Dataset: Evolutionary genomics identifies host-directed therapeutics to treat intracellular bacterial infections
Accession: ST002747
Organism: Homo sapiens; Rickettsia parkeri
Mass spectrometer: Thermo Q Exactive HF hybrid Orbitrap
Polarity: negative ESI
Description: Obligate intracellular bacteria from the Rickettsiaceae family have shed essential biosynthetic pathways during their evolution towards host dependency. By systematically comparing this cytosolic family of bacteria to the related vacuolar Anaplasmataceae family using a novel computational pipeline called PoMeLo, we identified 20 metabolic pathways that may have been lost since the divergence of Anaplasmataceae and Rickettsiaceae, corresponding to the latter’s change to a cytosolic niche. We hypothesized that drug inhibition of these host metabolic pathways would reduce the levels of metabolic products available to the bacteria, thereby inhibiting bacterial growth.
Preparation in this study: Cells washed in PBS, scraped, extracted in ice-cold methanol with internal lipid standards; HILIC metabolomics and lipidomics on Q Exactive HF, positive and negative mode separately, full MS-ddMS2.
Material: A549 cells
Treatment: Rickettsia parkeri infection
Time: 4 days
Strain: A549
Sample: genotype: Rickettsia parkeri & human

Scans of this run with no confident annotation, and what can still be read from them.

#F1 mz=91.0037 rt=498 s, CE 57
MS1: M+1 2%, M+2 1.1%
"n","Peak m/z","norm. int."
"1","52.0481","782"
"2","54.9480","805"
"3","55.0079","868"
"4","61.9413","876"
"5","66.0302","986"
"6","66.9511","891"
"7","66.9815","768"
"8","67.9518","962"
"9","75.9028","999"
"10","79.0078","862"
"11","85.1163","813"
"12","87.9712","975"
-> Tentative composition C2H3O4-. This scan alone may not settle the call. Some main peaks are unassigned, so the spectrum may be mixed.

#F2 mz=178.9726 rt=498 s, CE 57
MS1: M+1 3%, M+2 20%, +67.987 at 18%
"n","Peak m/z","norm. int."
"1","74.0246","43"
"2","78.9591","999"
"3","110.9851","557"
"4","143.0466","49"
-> Ion C2H5NaO6P-, likely [M-H+HCOONa]- of CH5O4P; structure open. This ion alone may not settle the call.
Fragment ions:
  110.9851: CH4O4P- (loss of CHNaO2)
  78.9591: O3P-

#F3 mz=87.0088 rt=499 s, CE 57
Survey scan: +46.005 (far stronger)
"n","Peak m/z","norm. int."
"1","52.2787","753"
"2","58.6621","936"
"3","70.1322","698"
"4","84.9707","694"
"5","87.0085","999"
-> Tentative composition C3H3O3-. This scan alone may not settle the call. Some main peaks are unassigned, so the spectrum may be mixed.

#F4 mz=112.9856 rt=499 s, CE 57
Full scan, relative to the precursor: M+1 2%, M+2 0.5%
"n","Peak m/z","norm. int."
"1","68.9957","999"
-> Ion C2F3O2-, likely [M-H]- of C2HF3O2; structure open. This scan alone may not settle the call.
Structure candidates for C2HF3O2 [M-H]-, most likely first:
  Trifluoroacetic acid, O=C(O)C(F)(F)F 0.43
  2,2-difluoro-2-hydroxyacetyl fluoride, O=C(F)C(O)(F)F 0.12
  fluoro 2,2-difluoroacetate, O=C(OF)C(F)F 0.03
  something else 0.42
Fragment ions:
  68.9957: CF3- (loss of CO2)

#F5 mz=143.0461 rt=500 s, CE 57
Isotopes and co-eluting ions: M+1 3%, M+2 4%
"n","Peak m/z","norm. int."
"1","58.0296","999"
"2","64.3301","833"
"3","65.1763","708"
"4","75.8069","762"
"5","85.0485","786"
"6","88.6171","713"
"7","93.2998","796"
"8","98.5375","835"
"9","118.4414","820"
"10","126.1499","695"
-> Tentative composition C5H7N2O3-. Some main peaks are unassigned, so the spectrum may be mixed.

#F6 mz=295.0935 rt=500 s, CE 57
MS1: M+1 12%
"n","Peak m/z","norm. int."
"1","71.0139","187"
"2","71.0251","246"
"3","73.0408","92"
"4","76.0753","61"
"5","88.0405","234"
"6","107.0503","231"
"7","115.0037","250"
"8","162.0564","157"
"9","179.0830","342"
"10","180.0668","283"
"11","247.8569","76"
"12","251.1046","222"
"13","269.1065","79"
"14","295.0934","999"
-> Likely Tyrosyl-Aspartate, NC(Cc1ccc(O)cc1)C(=O)NC(CC(=O)O)C(=O)O or a close isomer (C13H16N2O6, [M-H]-).
Structure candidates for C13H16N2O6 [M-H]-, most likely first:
  Tyrosyl-Aspartate, NC(Cc1ccc(O)cc1)C(=O)NC(CC(=O)O)C(=O)O 0.74
  something else 0.26
Fragment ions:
  295.0934: C13H15N2O6- (precursor)
  251.1046: C12H15N2O4- (loss of CO2)
  180.0668: C9H10NO3-
  179.0830: C9H11N2O2-
  162.0564: C9H8NO2-
  115.0037: C4H3O4-
  107.0503: C7H7O-
  88.0405: C3H6NO2-
  73.0408: C2H5N2O-
  71.0251: C2H3N2O-
  71.0139: C3H3O2-

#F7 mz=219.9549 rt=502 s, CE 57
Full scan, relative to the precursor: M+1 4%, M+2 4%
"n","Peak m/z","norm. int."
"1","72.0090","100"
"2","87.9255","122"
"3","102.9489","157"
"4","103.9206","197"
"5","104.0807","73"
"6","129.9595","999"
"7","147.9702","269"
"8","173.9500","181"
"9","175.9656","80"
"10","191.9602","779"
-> Reads as inorganic or metal-containing ion.

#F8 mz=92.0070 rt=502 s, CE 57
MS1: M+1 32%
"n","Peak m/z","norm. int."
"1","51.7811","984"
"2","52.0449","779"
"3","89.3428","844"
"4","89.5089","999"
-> Tentative composition C2H3O4-. What was isolated is the M+1 isotope of that ion.

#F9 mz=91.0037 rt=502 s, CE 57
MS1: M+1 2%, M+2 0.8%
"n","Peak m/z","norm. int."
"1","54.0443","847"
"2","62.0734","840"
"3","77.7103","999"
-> Tentative composition C2H3O4-. This scan alone may not settle the call. Some main peaks are unassigned, so the spectrum may be mixed.

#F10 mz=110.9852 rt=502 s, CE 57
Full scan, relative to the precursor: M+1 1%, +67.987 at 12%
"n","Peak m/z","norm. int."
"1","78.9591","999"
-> Ion CH4O4P-, likely [M-H]- of CH5O4P; structure open. This scan alone may not settle the call.
Structure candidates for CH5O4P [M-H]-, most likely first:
  Methyl dihydrogen phosphate, COP(=O)(O)O 0.42
  (Hydroxymethyl)phosphonic acid, O=P(O)(O)CO 0.16
  something else 0.42
Fragment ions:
  78.9591: O3P- (loss of CH4O)

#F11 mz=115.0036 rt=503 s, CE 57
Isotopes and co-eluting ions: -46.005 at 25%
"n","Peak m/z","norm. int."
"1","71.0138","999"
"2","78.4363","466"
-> Ion formula C4H3O4-; adduct and structure open. This scan alone may not settle the call.
Fragment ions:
  71.0138: C3H3O2- (loss of CO2)

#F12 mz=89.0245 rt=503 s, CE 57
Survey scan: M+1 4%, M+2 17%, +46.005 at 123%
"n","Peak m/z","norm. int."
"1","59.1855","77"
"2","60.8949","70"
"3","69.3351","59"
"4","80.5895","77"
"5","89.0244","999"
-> Tentative composition C3H5O3-. This scan alone may not settle the call.

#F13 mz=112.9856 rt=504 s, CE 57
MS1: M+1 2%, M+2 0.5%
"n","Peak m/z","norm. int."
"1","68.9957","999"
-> [M-H]- of C2HF3O2, probably Trifluoroacetic acid, O=C(O)C(F)(F)F. This scan alone may not settle the call.
Structure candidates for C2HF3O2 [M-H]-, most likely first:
  Trifluoroacetic acid, O=C(O)C(F)(F)F 0.78
  something else 0.22
Fragment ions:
  68.9957: CF3- (loss of CO2)

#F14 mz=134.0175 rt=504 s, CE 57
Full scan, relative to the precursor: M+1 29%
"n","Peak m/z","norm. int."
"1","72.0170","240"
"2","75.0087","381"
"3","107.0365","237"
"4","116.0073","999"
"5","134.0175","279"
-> Ion formula C4H5O5-; adduct and structure open. What was isolated is the M+1 isotope of that ion.

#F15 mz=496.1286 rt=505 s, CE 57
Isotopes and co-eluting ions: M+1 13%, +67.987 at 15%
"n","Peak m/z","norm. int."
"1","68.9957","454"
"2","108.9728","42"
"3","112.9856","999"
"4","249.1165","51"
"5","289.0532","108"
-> Tentative composition C16H27NNaO15-. This ion alone may not settle the call.
Fragment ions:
  289.0532: C9H14NaO9-
  112.9856: C2H2NaO4-
  68.9957: CH2NaO2-

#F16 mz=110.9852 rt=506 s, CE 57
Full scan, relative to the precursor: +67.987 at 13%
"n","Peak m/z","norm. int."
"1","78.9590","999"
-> Ion CH4O4P-, likely [M-H]- of CH5O4P; structure open.
Structure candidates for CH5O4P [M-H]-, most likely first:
  Methyl dihydrogen phosphate, COP(=O)(O)O 0.39
  (Hydroxymethyl)phosphonic acid, O=P(O)(O)CO 0.17
  something else 0.44
Fragment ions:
  78.9590: O3P- (loss of CH4O)

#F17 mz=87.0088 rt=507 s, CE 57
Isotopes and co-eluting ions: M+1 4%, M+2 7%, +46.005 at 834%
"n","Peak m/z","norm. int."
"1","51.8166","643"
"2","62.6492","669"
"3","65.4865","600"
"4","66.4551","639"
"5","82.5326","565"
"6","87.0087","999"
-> Tentative composition C3H3O3-. This scan alone may not settle the call. Some main peaks are unassigned, so the spectrum may be mixed.

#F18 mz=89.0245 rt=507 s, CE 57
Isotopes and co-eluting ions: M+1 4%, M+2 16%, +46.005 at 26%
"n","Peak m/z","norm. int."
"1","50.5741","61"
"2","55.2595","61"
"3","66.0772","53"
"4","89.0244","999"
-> Ion formula C3H5O3-; adduct and structure open. This scan alone may not settle the call.

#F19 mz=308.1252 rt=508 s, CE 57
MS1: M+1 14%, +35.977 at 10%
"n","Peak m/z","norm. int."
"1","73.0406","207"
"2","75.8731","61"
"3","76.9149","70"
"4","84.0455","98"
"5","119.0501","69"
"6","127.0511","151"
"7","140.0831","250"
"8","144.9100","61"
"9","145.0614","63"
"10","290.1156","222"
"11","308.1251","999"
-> Tentatively tyrosylglutamine, NC(=O)CCC(NC(=O)C(N)Cc1ccc(O)cc1)C(=O)O or a related isomer (C14H19N3O5, [M-H]-). Class: Carboxylic acids and derivatives.
Structure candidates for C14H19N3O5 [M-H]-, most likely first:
  tyrosylglutamine, NC(=O)CCC(NC(=O)C(N)Cc1ccc(O)cc1)C(=O)O 0.66
  something else 0.34
Fragment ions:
  308.1251: C14H18N3O5- (precursor)
  145.0614: C5H9N2O3-
  140.0831: C6H10N3O-
  127.0511: C5H7N2O2-
  119.0501: C8H7O-
  84.0455: C4H6NO-
  73.0406: C2H5N2O-
